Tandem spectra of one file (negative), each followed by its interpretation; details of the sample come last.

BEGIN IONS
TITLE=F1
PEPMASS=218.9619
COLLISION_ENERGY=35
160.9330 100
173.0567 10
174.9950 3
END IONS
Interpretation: The ion is C8H5Cl2O3-. A better scan would help confirm this. Much of the strong signal is not assigned to this ion. Observed at 6.9 min.

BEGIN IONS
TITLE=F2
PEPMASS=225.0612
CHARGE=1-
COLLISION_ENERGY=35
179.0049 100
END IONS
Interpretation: Ion formula probably C7H13O8-. This ion alone may not settle the call. Much of the strong signal is not assigned to this ion. Observed at 7.0 min.

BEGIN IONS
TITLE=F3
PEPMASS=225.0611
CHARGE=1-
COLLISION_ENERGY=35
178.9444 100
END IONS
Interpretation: Ion formula probably C7H13O8-. This ion alone may not settle the call. Much of the strong signal is not assigned to this ion. Observed at 7.0 min.

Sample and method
Listed for the study as a whole: Jatropha curcas, blank sample
MS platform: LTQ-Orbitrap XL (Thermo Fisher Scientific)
Sample metadata: dev stage: stage 3; isolate: KDRI2022_SE15_JC0003; organism: Jatropha curcas; tissue: fruit
Title: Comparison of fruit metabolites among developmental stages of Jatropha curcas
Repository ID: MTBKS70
